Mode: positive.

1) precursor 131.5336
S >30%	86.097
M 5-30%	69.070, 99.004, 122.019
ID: Not annotated. tR 433 s.

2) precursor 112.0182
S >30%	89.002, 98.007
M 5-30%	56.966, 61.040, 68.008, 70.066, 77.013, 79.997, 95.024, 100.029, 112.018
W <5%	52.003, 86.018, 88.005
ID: Not annotated. tR 443 s.

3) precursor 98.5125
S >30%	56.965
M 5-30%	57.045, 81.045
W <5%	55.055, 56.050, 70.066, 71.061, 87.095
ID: No annotation. tR 448 s.

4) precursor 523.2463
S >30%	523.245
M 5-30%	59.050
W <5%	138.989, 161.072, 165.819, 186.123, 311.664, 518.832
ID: [M+K]+ of C29H40O6, probably CCCc1ccc(C2OC(C(O)CO)C3OC(c4ccc(CCC)cc4)OC(CCC)C3O2)cc1. Another ion of the same compound would help confirm this. Estimated probability 0.74. tR 450 s.
Annotated peaks: 523.245 C29H40KO6+ (precursor); 161.072 C9H14K+; 59.050 C3H7O+

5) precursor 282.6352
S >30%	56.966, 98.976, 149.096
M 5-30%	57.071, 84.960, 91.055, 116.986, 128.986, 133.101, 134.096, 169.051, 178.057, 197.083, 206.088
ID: Small ions: 57.071 C4H9+. tR 451 s.

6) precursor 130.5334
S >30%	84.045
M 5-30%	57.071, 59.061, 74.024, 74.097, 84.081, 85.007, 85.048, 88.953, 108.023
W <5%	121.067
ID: Not annotated. tR 461 s.

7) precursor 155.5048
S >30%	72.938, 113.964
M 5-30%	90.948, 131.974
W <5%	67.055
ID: Likely inorganic or metal-containing ion. Estimated probability 0.80. tR 463 s.

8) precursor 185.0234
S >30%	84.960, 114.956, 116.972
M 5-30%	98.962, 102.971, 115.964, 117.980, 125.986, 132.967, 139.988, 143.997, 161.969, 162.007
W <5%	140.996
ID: Likely inorganic or metal-containing ion. Estimated probability 0.80. tR 464 s.

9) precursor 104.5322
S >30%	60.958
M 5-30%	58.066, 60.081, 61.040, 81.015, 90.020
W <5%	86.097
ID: Not annotated. tR 464 s.

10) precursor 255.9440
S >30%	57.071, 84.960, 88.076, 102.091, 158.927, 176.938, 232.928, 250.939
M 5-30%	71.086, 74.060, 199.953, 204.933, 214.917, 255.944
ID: Likely inorganic or metal-containing ion. Estimated probability 0.80. tR 465 s.

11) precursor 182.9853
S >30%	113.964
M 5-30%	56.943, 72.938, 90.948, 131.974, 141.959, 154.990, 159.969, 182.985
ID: Likely inorganic or metal-containing ion. Estimated probability 0.80. tR 470 s.

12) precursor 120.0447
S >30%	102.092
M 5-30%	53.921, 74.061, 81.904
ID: Tentative composition C7H6NO+. tR 471 s.

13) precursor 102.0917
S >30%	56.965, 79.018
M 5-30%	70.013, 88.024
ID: Tentative composition C5H12NO+. This spectrum alone may not be enough to confirm it. Some main peaks are unassigned, so the spectrum may be mixed. tR 473 s.

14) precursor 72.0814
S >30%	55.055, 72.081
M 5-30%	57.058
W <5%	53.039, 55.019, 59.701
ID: Tentative composition C4H10N+. Estimated probability 0.87. tR 475 s.
Annotated peaks: 72.081 C4H10N+ (precursor); 55.055 C4H7+ loss of NH3

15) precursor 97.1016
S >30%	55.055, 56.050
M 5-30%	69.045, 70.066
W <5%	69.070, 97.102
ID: Composition C7H13+; not identified further. A better scan would help confirm this. Estimated probability 0.97. tR 477 s.
Annotated peaks: 97.102 C7H13+ (precursor); 69.070 C5H9+ loss of C2H4; 55.055 C4H7+ loss of C3H6

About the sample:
Mass spectrometer: Q Exactive Plus
Preparation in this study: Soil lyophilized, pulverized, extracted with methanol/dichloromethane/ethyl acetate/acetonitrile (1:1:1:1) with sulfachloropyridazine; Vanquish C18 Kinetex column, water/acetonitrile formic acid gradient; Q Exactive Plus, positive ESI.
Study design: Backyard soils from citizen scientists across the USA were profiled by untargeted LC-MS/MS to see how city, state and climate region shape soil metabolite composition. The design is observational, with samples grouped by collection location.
Setting: city: McLoud
Method: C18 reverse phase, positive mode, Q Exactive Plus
State: OK
Material: backyard soil
Extract: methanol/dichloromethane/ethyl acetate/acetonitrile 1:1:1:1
Data set: Universtiy of Oklahoma USA soils 2019
